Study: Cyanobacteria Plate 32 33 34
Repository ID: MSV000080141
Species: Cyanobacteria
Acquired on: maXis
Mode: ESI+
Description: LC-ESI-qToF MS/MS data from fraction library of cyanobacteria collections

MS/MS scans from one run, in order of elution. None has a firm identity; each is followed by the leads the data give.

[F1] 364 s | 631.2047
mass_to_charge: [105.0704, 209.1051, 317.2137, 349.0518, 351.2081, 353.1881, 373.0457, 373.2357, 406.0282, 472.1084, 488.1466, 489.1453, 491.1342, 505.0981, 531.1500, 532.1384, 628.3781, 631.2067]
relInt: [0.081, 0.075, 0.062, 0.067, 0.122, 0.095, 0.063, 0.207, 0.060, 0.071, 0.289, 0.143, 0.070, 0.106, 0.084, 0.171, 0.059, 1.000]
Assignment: Tentatively CCCCCCCC(=O)SCCC=CC1CC(=O)NCc2nc(cs2)C2=NC(CS2)C(=O)NC(C(C)C)C(=O)O1 or a related isomer (C28H40N4O5S3, [M+Na]+). Likely class: Peptidomimetics. This ion alone may not settle the call. (p = 0.50).
Assigned peaks: 105.0704 C8H9+ | 209.1051 C12H14N2Na+ | 472.1084 C24H26NO3S3+ | 505.0981 C20H26N4NaO4S3+ | 631.2067 C28H40N4NaO5S3+ (precursor)

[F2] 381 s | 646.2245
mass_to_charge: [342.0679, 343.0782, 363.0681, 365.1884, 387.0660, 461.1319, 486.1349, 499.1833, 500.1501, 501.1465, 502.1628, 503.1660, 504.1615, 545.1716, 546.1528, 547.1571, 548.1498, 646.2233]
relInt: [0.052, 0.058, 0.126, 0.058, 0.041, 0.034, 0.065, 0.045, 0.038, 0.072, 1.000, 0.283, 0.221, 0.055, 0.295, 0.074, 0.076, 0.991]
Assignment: Candidate ion formulas, none certain: C30H36N3O13+ 0.25.

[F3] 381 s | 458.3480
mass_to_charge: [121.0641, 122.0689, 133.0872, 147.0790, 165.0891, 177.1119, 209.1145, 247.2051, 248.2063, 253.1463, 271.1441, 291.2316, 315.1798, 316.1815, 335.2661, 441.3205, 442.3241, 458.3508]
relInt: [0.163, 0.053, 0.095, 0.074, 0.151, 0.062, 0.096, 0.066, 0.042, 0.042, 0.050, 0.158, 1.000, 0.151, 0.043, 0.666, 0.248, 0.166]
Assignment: Likely formula C25H44O6 ([M+NH4]+, ion C25H48NO6+). A better scan would help confirm this. (p = 0.86).
Assigned peaks: 121.0641 C8H9O+ | 247.2051 C17H27O+ | 315.1798 C16H27O6+ | 441.3205 C25H45O6+ loss of NH3 | 458.3508 C25H48NO6+ (precursor)
Candidates for C25H44O6 [M+NH4]+, with the chance of each: CCCCCCC(C)(C)c1ccc(OCCOCCOCCOCCOCCO)cc1, p=21% | CCCCCCCCCc1ccc(OCCOCCOCCOCCOCCO)cc1, p=9% | CCCCCC(C)(CC)c1ccc(OCCOCCOCCOCCOCCO)cc1, p=3% | other, p=67%
